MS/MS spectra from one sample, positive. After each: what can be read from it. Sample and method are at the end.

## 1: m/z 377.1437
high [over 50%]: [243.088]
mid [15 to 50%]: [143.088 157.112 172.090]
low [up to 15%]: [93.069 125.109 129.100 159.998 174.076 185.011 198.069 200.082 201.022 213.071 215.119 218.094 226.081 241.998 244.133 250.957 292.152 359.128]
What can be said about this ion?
Tentatively Riboflavin, Cc1cc2nc3c(=O)[nH]c(=O)nc-3n(CC(O)C(O)C(O)CO)c2cc1C (C17H20N4O6, [M+H]+). Observed at 195 s.
Peak formulas, by exact mass: 93.069 C7H9+; 174.076 C7H12NO4+; 200.082 C11H10N3O+; 215.119 C13H15N2O+; 218.094 C13H14O3+•; 243.088 C12H11N4O2+; 244.133 C15H18NO2+; 292.152 C14H20N4O3+•
Structure candidates for C17H20N4O6 [M+H]+, most likely first: Riboflavin, Cc1cc2nc3c(=O)[nH]c(=O)nc-3n(CC(O)C(O)C(O)CO)c2cc1C 0.62; Cc1ccc2c(nc3c(=O)[nH]c(=O)nc-3n2CC(O)C(O)C(O)CO)c1C 0.08; something else 0.30

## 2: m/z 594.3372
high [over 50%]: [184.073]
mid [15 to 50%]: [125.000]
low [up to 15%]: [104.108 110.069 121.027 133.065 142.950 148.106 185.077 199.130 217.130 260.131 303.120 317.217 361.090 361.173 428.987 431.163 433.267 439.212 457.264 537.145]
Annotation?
No annotation. Observed at 276 s.

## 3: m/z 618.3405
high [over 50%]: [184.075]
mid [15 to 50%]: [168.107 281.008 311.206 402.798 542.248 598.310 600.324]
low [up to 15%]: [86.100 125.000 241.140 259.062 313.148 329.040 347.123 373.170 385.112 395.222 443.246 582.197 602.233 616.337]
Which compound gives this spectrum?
Tentative composition C30H53NO10P+. Observed at 279 s.

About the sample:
Source: Mus musculus
MS platform: maXis
Extract: ethanol-water (9:1)
Method: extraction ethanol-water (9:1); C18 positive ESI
Genotype: specific pathogen free
Health: healthy
Sex: female
Data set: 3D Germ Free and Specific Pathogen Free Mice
Tags: mouse
Repository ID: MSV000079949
